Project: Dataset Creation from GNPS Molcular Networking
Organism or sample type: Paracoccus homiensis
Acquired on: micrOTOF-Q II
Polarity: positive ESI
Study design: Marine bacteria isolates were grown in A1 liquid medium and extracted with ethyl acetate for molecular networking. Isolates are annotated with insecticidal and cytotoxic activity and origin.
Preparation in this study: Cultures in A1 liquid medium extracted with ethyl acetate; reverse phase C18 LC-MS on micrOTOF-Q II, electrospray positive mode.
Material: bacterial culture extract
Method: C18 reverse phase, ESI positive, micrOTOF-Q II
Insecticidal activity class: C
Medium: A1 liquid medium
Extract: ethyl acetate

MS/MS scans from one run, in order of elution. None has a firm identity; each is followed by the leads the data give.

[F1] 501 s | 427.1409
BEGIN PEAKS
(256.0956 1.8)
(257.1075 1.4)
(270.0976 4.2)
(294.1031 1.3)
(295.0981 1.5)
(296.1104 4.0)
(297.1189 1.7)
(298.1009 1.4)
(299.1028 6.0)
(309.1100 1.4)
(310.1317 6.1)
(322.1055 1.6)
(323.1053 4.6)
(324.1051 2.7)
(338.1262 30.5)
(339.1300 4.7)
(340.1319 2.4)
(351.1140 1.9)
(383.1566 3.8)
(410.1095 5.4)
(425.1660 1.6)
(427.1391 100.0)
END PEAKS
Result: Tentative composition C24H19N4O4+.
Peaks: m/z 256.0956 C15H14NO3+; m/z 257.1075 C18H13N2+; m/z 270.0976 C15H14N2O3+•; m/z 299.1028 C16H15N2O4+; m/z 310.1317 C21H16N3+; m/z 322.1055 C19H16NO4+; m/z 338.1262 C22H16N3O+ (loss of C2H3NO3); m/z 410.1095 C24H16N3O4+ (loss of NH3); m/z 427.1391 C24H19N4O4+ precursor
Chance of each structure for C24H18N4O4 [M+H]+: O=C1CCC(N2C(=O)c3cccc4c(C(O)c5c[nH]c6ncccc56)ccc2c34)C(=O)N1 (0.10); CC(=O)Nc1ccc(N2C(=O)C(=Cc3cccc([N+](=O)[O-])c3)N=C2c2ccccc2)cc1 (0.05); other (0.85)

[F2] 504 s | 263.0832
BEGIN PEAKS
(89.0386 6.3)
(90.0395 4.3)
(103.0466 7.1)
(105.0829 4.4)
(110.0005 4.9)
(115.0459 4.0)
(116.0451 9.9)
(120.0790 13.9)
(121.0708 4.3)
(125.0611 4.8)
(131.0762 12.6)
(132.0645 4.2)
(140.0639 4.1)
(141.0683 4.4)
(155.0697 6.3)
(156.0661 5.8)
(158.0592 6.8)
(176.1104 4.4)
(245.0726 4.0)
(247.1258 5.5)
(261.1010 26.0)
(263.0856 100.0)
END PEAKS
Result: Low-mass fragments fit 132.0645 C5H10NO3+, 89.0386 C7H5+.

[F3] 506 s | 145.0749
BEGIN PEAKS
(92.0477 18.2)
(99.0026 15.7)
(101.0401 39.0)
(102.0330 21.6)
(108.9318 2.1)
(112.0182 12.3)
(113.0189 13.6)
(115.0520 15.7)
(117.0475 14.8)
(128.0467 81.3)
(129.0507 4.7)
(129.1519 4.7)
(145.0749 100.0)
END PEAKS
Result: Precursor loses NH3 to 128.0467. Low-mass fragments fit 102.0330 C7H4N+.

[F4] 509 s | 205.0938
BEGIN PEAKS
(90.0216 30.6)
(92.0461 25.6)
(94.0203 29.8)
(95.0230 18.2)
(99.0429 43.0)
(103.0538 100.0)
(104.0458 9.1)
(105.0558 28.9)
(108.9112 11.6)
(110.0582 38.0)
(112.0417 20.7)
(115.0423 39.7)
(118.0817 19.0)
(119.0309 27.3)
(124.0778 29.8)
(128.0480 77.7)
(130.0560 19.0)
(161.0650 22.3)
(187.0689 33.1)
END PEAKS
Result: Low-mass fragments fit 95.0230 C4H3N2O+.

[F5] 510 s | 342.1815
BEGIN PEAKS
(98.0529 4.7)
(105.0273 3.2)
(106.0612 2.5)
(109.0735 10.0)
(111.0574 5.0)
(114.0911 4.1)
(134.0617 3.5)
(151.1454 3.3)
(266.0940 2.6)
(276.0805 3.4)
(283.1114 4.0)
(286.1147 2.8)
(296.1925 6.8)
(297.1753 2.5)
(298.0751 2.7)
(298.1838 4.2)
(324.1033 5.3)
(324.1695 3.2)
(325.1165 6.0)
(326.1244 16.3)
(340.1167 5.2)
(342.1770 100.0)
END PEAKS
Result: Precursor loses H2O to 324.1695.

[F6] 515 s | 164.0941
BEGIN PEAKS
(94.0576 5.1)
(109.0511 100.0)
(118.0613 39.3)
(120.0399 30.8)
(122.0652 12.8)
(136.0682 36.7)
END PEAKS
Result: Likely formula C7H9N5 ([M+H]+, ion C7H10N5+).

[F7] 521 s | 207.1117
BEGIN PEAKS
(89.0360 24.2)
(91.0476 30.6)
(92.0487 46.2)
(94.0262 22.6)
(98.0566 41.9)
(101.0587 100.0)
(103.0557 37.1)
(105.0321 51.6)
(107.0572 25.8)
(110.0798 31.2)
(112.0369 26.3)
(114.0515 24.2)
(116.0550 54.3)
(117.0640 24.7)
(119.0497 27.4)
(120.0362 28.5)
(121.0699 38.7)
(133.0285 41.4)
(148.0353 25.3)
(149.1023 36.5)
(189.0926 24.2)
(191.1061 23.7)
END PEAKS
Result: Low-mass fragments fit 92.0487 C6H6N+.

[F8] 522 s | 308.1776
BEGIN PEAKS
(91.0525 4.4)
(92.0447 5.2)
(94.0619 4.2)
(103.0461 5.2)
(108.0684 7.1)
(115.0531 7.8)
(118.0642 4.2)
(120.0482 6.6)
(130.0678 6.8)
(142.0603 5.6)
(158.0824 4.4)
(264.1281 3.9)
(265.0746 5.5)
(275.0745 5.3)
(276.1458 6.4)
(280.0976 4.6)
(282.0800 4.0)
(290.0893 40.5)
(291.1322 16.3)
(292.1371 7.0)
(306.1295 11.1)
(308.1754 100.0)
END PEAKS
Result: Low-mass fragments fit 118.0642 C8H8N+, 115.0531 C9H7+.

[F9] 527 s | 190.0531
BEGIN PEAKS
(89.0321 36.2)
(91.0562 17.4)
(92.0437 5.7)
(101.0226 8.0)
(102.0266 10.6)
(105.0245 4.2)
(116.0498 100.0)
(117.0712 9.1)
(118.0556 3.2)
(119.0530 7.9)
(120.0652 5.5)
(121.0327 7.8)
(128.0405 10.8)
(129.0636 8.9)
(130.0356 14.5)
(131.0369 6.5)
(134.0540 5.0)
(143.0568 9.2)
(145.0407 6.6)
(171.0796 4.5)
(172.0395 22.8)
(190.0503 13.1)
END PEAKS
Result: Low-mass fragments fit 101.0226 C4H5O3+.

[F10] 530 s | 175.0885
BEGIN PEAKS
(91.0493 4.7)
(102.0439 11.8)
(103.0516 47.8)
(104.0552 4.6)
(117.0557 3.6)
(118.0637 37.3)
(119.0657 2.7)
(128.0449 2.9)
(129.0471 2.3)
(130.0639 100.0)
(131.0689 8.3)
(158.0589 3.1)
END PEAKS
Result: Likely formula C10H10N2O ([M+H]+, ion C10H11N2O+).
Peaks: m/z 118.0637 C8H8N+ (loss of C2H3NO); m/z 130.0639 C9H8N+ (loss of CH3NO)
Chance of each structure for C10H10N2O [M+H]+: indole-3-acetamide, NC(=O)Cc1c[nH]c2ccccc12 (0.17); (NE)-N-[2-(1H-indol-3-yl)ethylidene]hydroxylamine, ON=CCc1c[nH]c2ccccc12 (0.05); other (0.78)

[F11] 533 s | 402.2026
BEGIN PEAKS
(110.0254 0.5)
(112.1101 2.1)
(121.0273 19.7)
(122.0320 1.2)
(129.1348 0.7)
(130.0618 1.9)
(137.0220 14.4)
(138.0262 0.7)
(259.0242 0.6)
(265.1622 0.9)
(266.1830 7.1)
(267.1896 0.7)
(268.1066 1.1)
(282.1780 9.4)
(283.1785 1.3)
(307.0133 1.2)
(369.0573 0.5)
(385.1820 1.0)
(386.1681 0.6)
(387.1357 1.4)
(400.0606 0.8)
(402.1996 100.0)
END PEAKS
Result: Likely formula C21H27N3O5 ([M+H]+, ion C21H28N3O5+).
Peaks: m/z 121.0273 C7H5O2+; m/z 137.0220 C7H5O3+; m/z 268.1066 C15H14N3O2+; m/z 282.1780 C14H24N3O3+; m/z 402.1996 C21H28N3O5+ precursor
Chance of each structure for C21H27N3O5 [M+H]+: O=C(NCCCCNCCCNC(=O)c1cc(O)ccc1O)c1ccccc1O (in silico) (0.13); O=C(NCCCNCCCCNC(=O)c1cc(O)ccc1O)c1cccc(O)c1 (in silico) (0.05); other (0.82)

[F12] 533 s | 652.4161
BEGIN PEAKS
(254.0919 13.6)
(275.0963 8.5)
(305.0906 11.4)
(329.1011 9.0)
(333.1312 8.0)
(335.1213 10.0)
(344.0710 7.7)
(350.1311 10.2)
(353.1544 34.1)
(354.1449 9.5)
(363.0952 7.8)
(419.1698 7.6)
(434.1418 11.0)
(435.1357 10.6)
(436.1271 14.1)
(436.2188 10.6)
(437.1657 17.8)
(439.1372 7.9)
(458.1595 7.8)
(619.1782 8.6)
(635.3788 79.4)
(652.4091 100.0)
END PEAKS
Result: Tentative composition C28H62NO15+. This scan alone may not settle the call.

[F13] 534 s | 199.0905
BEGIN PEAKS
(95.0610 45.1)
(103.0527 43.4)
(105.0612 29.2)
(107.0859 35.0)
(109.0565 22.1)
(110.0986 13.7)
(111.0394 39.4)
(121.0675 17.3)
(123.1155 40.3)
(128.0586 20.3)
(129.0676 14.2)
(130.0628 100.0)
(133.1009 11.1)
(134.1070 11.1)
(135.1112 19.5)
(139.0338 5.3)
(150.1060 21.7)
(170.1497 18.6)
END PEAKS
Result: Low-mass fragments fit 123.1155 C9H15+, 107.0859 C8H11+, 95.0610 C5H7N2+.

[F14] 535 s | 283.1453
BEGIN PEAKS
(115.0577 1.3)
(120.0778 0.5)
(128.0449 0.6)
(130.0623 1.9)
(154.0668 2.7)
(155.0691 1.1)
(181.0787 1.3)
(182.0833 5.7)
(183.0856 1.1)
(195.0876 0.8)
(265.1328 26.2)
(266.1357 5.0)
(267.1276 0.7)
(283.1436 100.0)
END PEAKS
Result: Likely formula C17H18N2O2 ([M+H]+, ion C17H19N2O2+). This scan alone may not settle the call.
Peaks: m/z 182.0833 C12H10N2+•; m/z 265.1328 C17H17N2O+ (loss of H2O); m/z 283.1436 C17H19N2O2+ precursor

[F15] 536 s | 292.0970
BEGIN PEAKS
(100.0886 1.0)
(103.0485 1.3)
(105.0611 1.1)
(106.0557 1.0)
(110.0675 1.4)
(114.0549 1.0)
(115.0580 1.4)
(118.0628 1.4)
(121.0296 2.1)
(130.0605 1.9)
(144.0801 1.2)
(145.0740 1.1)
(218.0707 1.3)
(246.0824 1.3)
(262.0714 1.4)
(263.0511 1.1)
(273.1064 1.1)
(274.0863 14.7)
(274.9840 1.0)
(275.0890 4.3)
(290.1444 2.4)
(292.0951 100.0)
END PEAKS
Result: Likely formula C18H13NO3 ([M+H]+, ion C18H14NO3+). This scan alone may not settle the call.
Peaks: m/z 144.0801 C10H10N+; m/z 274.0863 C18H12NO2+ (loss of H2O); m/z 292.0951 C18H14NO3+ precursor
